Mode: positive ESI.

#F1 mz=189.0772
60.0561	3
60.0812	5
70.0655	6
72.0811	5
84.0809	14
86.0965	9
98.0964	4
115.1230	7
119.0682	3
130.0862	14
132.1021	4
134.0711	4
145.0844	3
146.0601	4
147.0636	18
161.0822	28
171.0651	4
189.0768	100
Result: Precursor loses CO to 161.0822. Small ions: 171.0651 C8H11O4+, 161.0822 C8H9N4+, 134.0711 C7H8N3+, 98.0964 C6H12N+, 86.0965 C5H12N+, 84.0809 C5H10N+, 72.0811 C4H10N+, 70.0655 C4H8N+, 60.0812 C3H10N+. Often a marker: 86.0965 (leucine or isoleucine immonium), 84.0809 (lysine or pipecolate immonium), 70.0655 (proline immonium); isomers are possible. RT = 0.8 min

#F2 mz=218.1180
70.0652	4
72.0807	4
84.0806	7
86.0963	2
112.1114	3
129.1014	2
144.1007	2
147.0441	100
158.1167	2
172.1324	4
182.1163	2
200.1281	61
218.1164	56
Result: Best ion formula, uncertain: C13H16NO2+. Another ion of the same compound would help confirm this. Estimated probability 0.52. RT = 0.8 min.
Fragment ions: 218.1164 = precursor; 147.0441 = C9H7O2+ (loss of C4H9N); 84.0806 = C5H10N+; 72.0807 = C4H10N+

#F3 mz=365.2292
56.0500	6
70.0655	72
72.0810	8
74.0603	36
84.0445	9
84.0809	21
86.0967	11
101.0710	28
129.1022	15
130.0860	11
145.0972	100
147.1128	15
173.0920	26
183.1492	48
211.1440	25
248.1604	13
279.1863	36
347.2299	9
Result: Tentative formulas, best first: C17H29N6O3+, score 0.16. Small ions: 173.0920 C7H13N2O3+, 147.1128 C6H15N2O2+, 145.0972 C6H13N2O2+, 130.0860 C6H12NO2+, 129.1022 C6H13N2O+, 101.0710 C4H9N2O+, 86.0967 C5H12N+, 84.0809 C5H10N+, 84.0445 C4H6NO+, 74.0603 C3H8NO+, 72.0810 C4H10N+, 70.0655 C4H8N+. Often a marker: 84.0809 (lysine or pipecolate immonium), 70.0655 (proline immonium); isomers are possible. RT = 0.9 min

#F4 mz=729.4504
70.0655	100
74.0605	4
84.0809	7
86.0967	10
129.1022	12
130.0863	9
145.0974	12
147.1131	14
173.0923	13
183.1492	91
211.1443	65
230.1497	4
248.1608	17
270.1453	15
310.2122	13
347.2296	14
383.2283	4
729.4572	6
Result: Tentative formulas, best first: C33H61N8O10+, score 0.10. Small ions: 173.0923 C7H13N2O3+, 147.1131 C6H15N2O2+, 145.0974 C6H13N2O2+, 130.0863 C6H12NO2+, 129.1022 C6H13N2O+, 86.0967 C5H12N+, 84.0809 C5H10N+, 70.0655 C4H8N+. Often a marker: 70.0655 (proline immonium); isomers are possible. RT = 0.9 min

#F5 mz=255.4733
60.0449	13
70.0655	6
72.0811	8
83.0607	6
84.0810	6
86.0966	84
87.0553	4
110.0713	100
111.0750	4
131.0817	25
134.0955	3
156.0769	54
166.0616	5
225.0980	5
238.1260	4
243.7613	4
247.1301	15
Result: No confident match or formula. RT = 1.1 min

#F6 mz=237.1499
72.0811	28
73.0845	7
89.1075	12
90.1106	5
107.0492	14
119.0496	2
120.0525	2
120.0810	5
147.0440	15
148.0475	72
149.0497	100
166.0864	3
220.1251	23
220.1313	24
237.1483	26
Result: Small ions: 107.0492 C7H7O+, 72.0811 C4H10N+. RT = 1.1 min

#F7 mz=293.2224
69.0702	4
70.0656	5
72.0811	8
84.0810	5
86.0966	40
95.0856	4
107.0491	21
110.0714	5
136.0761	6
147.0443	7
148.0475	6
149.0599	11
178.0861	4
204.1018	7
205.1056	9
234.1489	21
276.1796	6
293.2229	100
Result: Best ion formula, uncertain: C17H29N2O2+. Estimated probability 0.56. RT = 1.2 min.
Fragment ions: 293.2229 = precursor; 234.1489 = C14H20NO2+ (loss of C3H9N); 178.0861 = C10H12NO2+; 149.0599 = C9H9O2+; 147.0443 = C9H7O2+; 136.0761 = C8H10NO+; 107.0491 = C7H7O+; 95.0856 = C7H11+; 86.0966 = C5H12N+; 84.0810 = C5H10N+; 72.0811 = C4H10N+; 70.0656 = C4H8N+; 69.0702 = C5H9+

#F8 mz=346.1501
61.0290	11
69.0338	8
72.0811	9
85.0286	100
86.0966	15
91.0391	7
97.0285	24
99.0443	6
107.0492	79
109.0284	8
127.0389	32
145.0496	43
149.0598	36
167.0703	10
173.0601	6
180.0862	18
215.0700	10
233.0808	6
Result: Tentatively O=C(O)CCc1ccc(OC2OC(CO)C(O)C(O)C2O)cc1 or a related isomer (C15H20O8, [M+NH4]+). Class: Organooxygen compounds. Estimated probability 0.57. RT = 1.2 min.
Structure candidates for C15H20O8 [M+NH4]+, most likely first: O=C(O)CCc1ccc(OC2OC(CO)C(O)C(O)C2O)cc1 (57%); COC(=O)Cc1ccc(OC2OC(CO)C(O)C(O)C2O)cc1 (11%); Dihydromelilotoside, O=C(O)CCc1ccccc1OC1OC(CO)C(O)C(O)C1O (4%); something else (28%)
Fragment ions: 233.0808 = C13H13O4+; 215.0700 = C13H11O3+; 180.0862 = C6H14NO5+; 173.0601 = C11H9O2+; 167.0703 = C9H11O3+; 149.0598 = C9H9O2+; 145.0496 = C6H9O4+; 127.0389 = C6H7O3+; 109.0284 = C6H5O2+; 107.0492 = C7H7O+; 99.0443 = C5H7O2+; 97.0285 = C5H5O2+; 91.0391 = C3H7O3+; 85.0286 = C4H5O2+; 69.0338 = C4H5O+; 61.0290 = C2H5O2+

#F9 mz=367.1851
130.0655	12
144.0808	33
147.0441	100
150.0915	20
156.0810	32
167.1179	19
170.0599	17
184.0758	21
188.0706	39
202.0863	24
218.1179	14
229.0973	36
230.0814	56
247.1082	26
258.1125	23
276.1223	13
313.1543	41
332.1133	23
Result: Precursor loses 3 H2O to 313.1543, C3H9NO2 to 276.1223. Small ions: 167.1179 C9H15N2O+, 156.0810 C11H10N+, 150.0915 C9H12NO+, 144.0808 C10H10N+, 130.0655 C9H8N+. RT = 1.2 min

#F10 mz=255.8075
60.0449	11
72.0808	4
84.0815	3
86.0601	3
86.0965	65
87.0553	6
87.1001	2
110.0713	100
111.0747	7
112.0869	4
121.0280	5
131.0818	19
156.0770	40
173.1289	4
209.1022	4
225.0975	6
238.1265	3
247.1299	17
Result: Not annotated. RT = 1.3 min

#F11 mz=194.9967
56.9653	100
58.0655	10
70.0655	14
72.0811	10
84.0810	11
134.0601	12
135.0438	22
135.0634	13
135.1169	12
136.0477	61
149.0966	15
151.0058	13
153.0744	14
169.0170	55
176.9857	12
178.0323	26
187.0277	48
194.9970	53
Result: Probably not a sample metabolite as such: calcium adduct ion, CaC7H7O4+. Estimated probability 0.65. RT = 1.3 min

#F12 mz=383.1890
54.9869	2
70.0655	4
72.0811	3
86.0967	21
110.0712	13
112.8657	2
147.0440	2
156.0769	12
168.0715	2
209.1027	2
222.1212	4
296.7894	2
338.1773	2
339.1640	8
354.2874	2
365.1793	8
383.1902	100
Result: Precursor loses H2O to 365.1793. Small ions: 156.0769 C6H10N3O2+, 110.0712 C5H8N3+, 86.0967 C5H12N+, 72.0811 C4H10N+, 70.0655 C4H8N+. Often a marker: 110.0712 (histidine immonium), 86.0967 (leucine or isoleucine immonium), 70.0655 (proline immonium); isomers are possible. RT = 1.5 min

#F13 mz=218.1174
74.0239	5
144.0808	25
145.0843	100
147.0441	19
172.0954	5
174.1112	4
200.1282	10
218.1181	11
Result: Likely formula C13H15NO2 ([M+H]+, ion C13H16NO2+). Much of the strong signal is not assigned to this ion. RT = 1.6 min

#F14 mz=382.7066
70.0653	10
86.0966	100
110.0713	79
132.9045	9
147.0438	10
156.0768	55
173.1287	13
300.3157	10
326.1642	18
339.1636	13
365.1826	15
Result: Small ions: 173.1287 C8H17N2O2+, 156.0768 C6H10N3O2+, 110.0713 C5H8N3+, 86.0966 C5H12N+, 70.0653 C4H8N+. Often a marker: 110.0713 (histidine immonium), 86.0966 (leucine or isoleucine immonium); isomers are possible. RT = 1.6 min

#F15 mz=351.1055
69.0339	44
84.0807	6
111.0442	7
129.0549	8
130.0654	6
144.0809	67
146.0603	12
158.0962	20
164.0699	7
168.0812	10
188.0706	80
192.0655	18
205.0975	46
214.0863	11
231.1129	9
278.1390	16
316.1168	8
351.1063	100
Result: Small ions: 168.0812 C12H10N+, 158.0962 C11H12N+, 144.0809 C10H10N+, 130.0654 C9H8N+, 129.0549 C6H9O3+, 111.0442 C6H7O2+, 84.0807 C5H10N+, 69.0339 C4H5O+. RT = 1.6 min

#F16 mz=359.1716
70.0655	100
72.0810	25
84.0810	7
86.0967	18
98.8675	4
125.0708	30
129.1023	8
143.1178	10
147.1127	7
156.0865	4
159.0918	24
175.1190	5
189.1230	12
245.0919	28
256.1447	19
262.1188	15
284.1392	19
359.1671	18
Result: Tentatively O=C(O)CNC(=O)C(Cc1c[nH]c2ccccc12)NC(=O)C1CCCN1 or a related isomer (C18H22N4O4, [M+H]+). Class: Carboxylic acids and derivatives. Estimated probability 0.66. RT = 1.8 min.
Structure candidates for C18H22N4O4 [M+H]+, most likely first: O=C(O)CNC(=O)C(Cc1c[nH]c2ccccc12)NC(=O)C1CCCN1 (66%); something else (34%)
Fragment ions: 359.1671 = precursor; 284.1392 = C16H18N3O2+ (loss of C2H5NO2); 262.1188 = C13H16N3O3+ (loss of C5H7NO); 256.1447 = C15H18N3O+; 245.0919 = C13H13N2O3+; 189.1230 = C8H17N2O3+; 175.1190 = C6H15N4O2+; 159.0918 = C10H11N2+; 147.1127 = C6H15N2O2+; 143.1178 = C7H15N2O+; 129.1023 = C6H13N2O+; 125.0708 = C6H9N2O+; 86.0967 = C5H12N+; 84.0810 = C5H10N+; 72.0810 = C4H10N+; 70.0655 = C4H8N+

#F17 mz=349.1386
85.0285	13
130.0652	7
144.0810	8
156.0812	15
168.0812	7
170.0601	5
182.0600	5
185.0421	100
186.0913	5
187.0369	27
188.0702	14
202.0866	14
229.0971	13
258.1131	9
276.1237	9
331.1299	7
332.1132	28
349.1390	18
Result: Precursor loses NH3 to 332.1132. Small ions: 168.0812 C12H10N+, 156.0812 C11H10N+, 144.0810 C10H10N+, 130.0652 C9H8N+, 85.0285 C4H5O2+. RT = 1.9 min

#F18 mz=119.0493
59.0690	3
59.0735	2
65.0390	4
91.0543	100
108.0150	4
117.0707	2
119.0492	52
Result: Composition C8H7O+; not identified further. Estimated probability 0.99. RT = 1.9 min.
Structure candidates, most likely first: Phenylacetic acid, O=C(O)Cc1ccccc1 as [M+H-H2O]+ (30%); Benzofuran, c1ccc2occc2c1 as [M+H]+ (14%); something else (56%)
Fragment ions: 119.0492 = precursor; 91.0543 = C7H7+ (loss of CO); 65.0390 = C5H5+ (loss of C3H2O)

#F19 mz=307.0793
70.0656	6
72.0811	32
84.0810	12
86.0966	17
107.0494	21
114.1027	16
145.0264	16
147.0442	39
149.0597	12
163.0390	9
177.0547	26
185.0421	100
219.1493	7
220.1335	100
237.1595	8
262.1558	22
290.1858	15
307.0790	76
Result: Precursor loses C6H10O5 to 145.0264. Small ions: 114.1027 C5H12N3+, 107.0494 C7H7O+, 86.0966 C5H12N+, 84.0810 C5H10N+, 72.0811 C4H10N+, 70.0656 C4H8N+. Often a marker: 86.0966 (leucine or isoleucine immonium); isomers are possible. RT = 2.0 min

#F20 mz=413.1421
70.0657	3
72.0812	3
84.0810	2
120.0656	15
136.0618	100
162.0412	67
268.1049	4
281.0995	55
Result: Likely N6-Threonylcarbamoyladenosine, CC(O)C(NC(=O)Nc1ncnc2c1ncn2C1OC(CO)C(O)C1O)C(=O)O (C15H20N6O8, [M+H]+). Class: Purine nucleosides. Estimated probability 0.76. RT = 2.0 min.
Structure candidates for C15H20N6O8 [M+H]+, most likely first: N6-Threonylcarbamoyladenosine, CC(O)C(NC(=O)Nc1ncnc2c1ncn2C1OC(CO)C(O)C1O)C(=O)O (76%); something else (24%)
Fragment ions: 281.0995 = C10H13N6O4+ from *n1cnc2c(NC(=O)NC(C(=O)O)C(C)O)ncnc21; 268.1049 = C10H14N5O4+ from *Nc1ncnc2c1ncn2C1OC(CO)C(O)C1O; 162.0412 = C6H4N5O+; 136.0618 = C5H6N5+ protonated adenine; 120.0656 = C4H10NO3+ from *NC(C(=O)O)C(C)O

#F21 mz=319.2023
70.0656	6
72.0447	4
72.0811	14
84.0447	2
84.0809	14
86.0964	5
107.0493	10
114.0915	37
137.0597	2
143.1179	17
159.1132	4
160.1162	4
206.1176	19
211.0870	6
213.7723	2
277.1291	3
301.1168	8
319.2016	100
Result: Tentative formulas, best first: C18H27N2O3+, score 0.20. Small ions: 159.1132 C7H15N2O2+, 143.1179 C7H15N2O+, 114.0915 C6H12NO+, 107.0493 C7H7O+, 86.0964 C5H12N+, 84.0809 C5H10N+, 84.0447 C4H6NO+, 72.0811 C4H10N+, 72.0447 C3H6NO+, 70.0656 C4H8N+. Often a marker: 84.0809 (lysine or pipecolate immonium), 70.0656 (proline immonium); isomers are possible. RT = 2.1 min

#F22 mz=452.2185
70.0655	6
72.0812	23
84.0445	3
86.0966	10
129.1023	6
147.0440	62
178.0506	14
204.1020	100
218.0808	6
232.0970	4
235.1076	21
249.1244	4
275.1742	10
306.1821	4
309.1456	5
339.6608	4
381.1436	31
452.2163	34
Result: Best ion formula, uncertain: C25H30N3O5+. Estimated probability 0.84. RT = 2.1 min.
Fragment ions: 452.2163 = precursor; 381.1436 = C21H21N2O5+ (loss of C4H9N); 306.1821 = C16H24N3O3+; 235.1076 = C12H15N2O3+; 218.0808 = C12H12NO3+; 204.1020 = C12H14NO2+; 178.0506 = C9H8NO3+; 147.0440 = C9H7O2+; 129.1023 = C6H13N2O+; 86.0966 = C5H12N+; 72.0812 = C4H10N+; 70.0655 = C4H8N+

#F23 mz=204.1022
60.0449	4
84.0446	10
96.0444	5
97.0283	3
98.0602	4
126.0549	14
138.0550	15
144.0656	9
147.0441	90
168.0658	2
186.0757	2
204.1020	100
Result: Best ion formula, uncertain: C12H14NO2+. Another ion of the same compound would help confirm this. Estimated probability 0.69. RT = 2.1 min.
Fragment ions: 204.1020 = precursor; 147.0441 = C9H7O2+ (loss of C3H7N); 138.0550 = C7H8NO2+ (loss of C5H6); 126.0549 = C6H8NO2+ (loss of C6H6); 98.0602 = C5H8NO+; 96.0444 = C5H6NO+; 84.0446 = C4H6NO+; 60.0449 = C2H6NO+

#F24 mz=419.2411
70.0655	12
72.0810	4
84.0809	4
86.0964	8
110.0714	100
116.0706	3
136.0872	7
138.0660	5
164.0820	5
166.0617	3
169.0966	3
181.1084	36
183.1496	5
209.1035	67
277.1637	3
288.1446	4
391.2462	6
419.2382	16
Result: Small ions: 138.0660 C6H8N3O+, 136.0872 C7H10N3+, 110.0714 C5H8N3+, 86.0964 C5H12N+, 70.0655 C4H8N+. Often a marker: 110.0714 (histidine immonium); isomers are possible. RT = 2.2 min

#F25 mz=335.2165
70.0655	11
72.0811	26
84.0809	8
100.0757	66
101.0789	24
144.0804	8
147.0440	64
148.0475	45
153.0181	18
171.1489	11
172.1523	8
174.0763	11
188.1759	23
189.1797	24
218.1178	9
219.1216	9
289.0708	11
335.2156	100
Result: Small ions: 174.0763 C7H12NO4+, 171.1489 C9H19N2O+, 144.0804 C10H10N+, 100.0757 C5H10NO+, 84.0809 C5H10N+, 72.0811 C4H10N+, 70.0655 C4H8N+. Often a marker: 70.0655 (proline immonium); isomers are possible. RT = 2.2 min

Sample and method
Source given for the study: environmental samples
Instrument: Q Exactive
Study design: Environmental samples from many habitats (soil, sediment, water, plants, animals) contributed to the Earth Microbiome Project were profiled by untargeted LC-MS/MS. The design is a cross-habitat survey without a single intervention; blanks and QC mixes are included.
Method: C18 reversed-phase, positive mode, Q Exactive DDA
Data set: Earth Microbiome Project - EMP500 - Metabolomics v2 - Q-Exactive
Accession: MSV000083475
